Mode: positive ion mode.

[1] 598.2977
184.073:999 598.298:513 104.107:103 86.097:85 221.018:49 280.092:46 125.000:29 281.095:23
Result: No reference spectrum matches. Candidate ion formulas, none certain: C31H45NNaO9+ 0.24. By mass alone: 104.107 C5H14NO+, 86.097 C5H12N+. Eluted at 77 s.

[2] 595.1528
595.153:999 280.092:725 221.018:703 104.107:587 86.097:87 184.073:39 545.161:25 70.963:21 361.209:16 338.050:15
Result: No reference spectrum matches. No confident formula. By mass alone: 104.107 C5H14NO+, 86.097 C5H12N+. Often a marker: 104.107 (choline); isomers are possible. Eluted at 77 s.

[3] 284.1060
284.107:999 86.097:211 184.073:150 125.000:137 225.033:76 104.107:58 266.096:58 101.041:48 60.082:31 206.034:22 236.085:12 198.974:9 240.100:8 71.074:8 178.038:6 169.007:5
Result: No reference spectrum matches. No confident formula. Precursor loses H2O to 266.096, C3H9N to 225.033. By mass alone: 104.107 C5H14NO+, 86.097 C5H12N+, 60.082 C3H10N+. Often a marker: 104.107 (choline); isomers are possible. Eluted at 78 s.

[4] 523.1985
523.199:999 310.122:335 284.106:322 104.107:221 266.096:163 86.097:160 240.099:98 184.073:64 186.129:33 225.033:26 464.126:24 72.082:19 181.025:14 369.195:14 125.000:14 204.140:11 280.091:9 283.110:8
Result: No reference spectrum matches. No confident formula. By mass alone: 104.107 C5H14NO+, 86.097 C5H12N+, 72.082 C4H10N+. Often a marker: 104.107 (choline); isomers are possible. Eluted at 78 s.

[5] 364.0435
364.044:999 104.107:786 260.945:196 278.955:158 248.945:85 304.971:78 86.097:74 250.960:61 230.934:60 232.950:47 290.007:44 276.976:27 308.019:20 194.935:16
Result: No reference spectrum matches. No confident formula. By mass alone: 104.107 C5H14NO+, 86.097 C5H12N+. Often a marker: 104.107 (choline); isomers are possible. Eluted at 78 s.

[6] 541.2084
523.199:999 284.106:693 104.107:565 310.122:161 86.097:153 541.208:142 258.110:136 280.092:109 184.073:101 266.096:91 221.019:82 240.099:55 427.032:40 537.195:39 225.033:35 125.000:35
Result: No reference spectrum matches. Candidate ion formulas, none certain: C25H34N4NaO6S+ 0.19. Precursor loses H2O to 523.199. By mass alone: 104.107 C5H14NO+, 86.097 C5H12N+. Often a marker: 104.107 (choline); isomers are possible. Eluted at 78 s.

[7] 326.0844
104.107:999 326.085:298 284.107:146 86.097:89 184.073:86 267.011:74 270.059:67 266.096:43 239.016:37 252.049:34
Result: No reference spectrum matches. Candidate ion formulas, none certain: C12H17NNaO8+ 0.44. By mass alone: 104.107 C5H14NO+, 86.097 C5H12N+. Often a marker: 104.107 (choline); isomers are possible. Eluted at 79 s.

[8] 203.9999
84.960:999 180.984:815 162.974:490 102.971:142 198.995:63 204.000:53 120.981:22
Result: Likely inorganic or metal-containing ion. Eluted at 79 s.

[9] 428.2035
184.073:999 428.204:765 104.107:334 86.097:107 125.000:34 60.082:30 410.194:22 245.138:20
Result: Probably LPC 9:1;O2, C17H34NO9P, as [M+H]+. Eluted at 79 s.
Peak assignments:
- m/z 86.097 C5H12N+
- m/z 104.107 C5H14NO+
- m/z 428.204 C17H35NO9P+ precursor

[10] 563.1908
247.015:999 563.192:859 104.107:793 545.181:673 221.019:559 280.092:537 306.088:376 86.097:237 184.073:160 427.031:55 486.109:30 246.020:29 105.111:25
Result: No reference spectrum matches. No confident formula. By mass alone: 104.107 C5H14NO+, 86.097 C5H12N+. Often a marker: 104.107 (choline); isomers are possible. Eluted at 80 s.

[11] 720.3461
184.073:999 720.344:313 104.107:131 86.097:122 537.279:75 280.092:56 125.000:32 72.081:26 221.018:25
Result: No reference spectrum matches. Candidate ion formulas, none certain: C37H51N3NaO10+ 0.26. By mass alone: 104.107 C5H14NO+, 86.097 C5H12N+. Eluted at 80 s.

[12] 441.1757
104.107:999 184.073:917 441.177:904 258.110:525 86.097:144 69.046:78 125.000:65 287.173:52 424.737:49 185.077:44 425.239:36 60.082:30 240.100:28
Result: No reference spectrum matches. No confident formula. By mass alone: 104.107 C5H14NO+, 86.097 C5H12N+, 69.046 C3H5N2+. Often a marker: 104.107 (choline); isomers are possible. Eluted at 80 s.

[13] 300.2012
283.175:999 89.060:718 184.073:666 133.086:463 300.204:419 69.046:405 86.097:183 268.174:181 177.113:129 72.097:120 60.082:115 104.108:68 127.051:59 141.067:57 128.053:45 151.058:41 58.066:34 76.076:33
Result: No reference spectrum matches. No confident formula. Precursor loses NH3 to 283.175. By mass alone: 104.108 C5H14NO+, 89.060 C4H9O2+, 86.097 C5H12N+, 69.046 C3H5N2+, 60.082 C3H10N+. Often a marker: 89.060 (polyethylene glycol unit); isomers are possible. Eluted at 81 s.

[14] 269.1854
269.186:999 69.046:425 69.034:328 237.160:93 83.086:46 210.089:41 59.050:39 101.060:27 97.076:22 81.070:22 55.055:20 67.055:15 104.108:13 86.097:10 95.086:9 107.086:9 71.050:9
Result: Best ion formula, uncertain: C14H25N2O3+. Eluted at 81 s.
Peak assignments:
- m/z 55.055 C4H7+
- m/z 59.050 C3H7O+
- m/z 69.034 C4H5O+
- m/z 69.046 C3H5N2+
- m/z 81.070 C6H9+
- m/z 83.086 C6H11+
- m/z 97.076 C5H9N2+
- m/z 101.060 C5H9O2+
- m/z 269.186 C14H25N2O3+ precursor

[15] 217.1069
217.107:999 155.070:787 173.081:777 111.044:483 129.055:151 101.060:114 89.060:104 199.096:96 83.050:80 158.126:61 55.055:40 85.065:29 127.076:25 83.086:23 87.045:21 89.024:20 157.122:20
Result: [M+H]+ of C10H16O5; best candidate, uncertain: Lactone G (AA-DEG), O=C1CCCCC(=O)OCCOCCO1. Eluted at 82 s.
Structure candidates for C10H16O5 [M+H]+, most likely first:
- Lactone G (AA-DEG), O=C1CCCCC(=O)OCCOCCO1 0.62
- something else 0.38
Peak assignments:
- m/z 55.055 C4H7+
- m/z 83.050 C5H7O+
- m/z 89.060 C4H9O2+
- m/z 101.060 C5H9O2+
- m/z 111.044 C6H7O2+
- m/z 129.055 C6H9O3+ (loss of C4H8O2)
- m/z 155.070 C8H11O3+ (loss of C2H6O2)
- m/z 173.081 C8H13O4+ (loss of C2H4O)
- m/z 199.096 C10H15O4+ (loss of H2O)
- m/z 217.107 C10H17O5+ precursor

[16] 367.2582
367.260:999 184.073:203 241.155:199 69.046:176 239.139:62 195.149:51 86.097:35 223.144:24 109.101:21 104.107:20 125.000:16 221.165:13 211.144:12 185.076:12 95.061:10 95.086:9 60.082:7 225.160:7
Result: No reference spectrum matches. No confident formula. By mass alone: 109.101 C8H13+, 104.107 C5H14NO+, 86.097 C5H12N+, 69.046 C3H5N2+. Eluted at 82 s.

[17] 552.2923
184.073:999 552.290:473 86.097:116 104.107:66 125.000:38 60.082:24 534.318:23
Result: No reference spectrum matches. No confident formula. By mass alone: 104.107 C5H14NO+, 86.097 C5H12N+. Eluted at 84 s.

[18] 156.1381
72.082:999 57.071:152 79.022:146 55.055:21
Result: Ion C9H18NO+, likely [M+H]+ of C9H17NO; structure open. Eluted at 84 s.
Peak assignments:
- m/z 57.071 C4H9+ (loss of C5H9NO)
- m/z 72.082 C4H10N+ (loss of C5H8O)

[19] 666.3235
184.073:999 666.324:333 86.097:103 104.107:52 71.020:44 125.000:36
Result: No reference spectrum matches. Candidate ion formulas, none certain: C30H53NO13P+ 0.43; C35H49NNaO10+ 0.11. By mass alone: 104.107 C5H14NO+, 86.097 C5H12N+. Eluted at 84 s.

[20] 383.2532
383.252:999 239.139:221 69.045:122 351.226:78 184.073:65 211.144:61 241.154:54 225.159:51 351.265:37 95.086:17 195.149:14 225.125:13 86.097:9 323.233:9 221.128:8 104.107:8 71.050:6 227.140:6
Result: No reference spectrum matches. No confident formula. By mass alone: 95.086 C7H11+, 69.045 C3H5N2+. Eluted at 85 s.

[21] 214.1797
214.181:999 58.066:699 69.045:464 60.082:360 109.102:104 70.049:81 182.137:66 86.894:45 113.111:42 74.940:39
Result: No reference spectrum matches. No confident formula. By mass alone: 109.102 C8H13+, 58.066 C3H8N+. Eluted at 85 s.

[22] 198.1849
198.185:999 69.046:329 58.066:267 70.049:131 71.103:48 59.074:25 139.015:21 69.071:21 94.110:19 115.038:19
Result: Composition C12H24NO+; not identified further. This ion alone may not settle the call. Eluted at 85 s.

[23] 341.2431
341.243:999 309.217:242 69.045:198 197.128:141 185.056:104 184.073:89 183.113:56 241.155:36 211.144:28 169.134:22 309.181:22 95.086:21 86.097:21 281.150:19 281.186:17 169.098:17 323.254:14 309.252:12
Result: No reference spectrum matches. No confident formula. By mass alone: 169.098 C8H13N2O2+, 95.086 C7H11+, 86.097 C5H12N+, 69.045 C3H5N2+. Eluted at 86 s.

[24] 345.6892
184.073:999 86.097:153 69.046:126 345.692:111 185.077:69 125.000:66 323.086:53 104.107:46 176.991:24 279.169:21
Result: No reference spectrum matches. No confident formula. By mass alone: 86.097 C5H12N+, 69.046 C3H5N2+. Eluted at 86 s.

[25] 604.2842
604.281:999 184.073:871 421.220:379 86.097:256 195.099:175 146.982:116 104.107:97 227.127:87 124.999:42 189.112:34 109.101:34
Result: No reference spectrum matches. No confident formula. By mass alone: 104.107 C5H14NO+, 86.097 C5H12N+. Eluted at 86 s.

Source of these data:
Instrument: Q Exactive
This injection: method: reverse phase LC, Q Exactive, positive mode; material: lipid standard mix; run type: standard
Study: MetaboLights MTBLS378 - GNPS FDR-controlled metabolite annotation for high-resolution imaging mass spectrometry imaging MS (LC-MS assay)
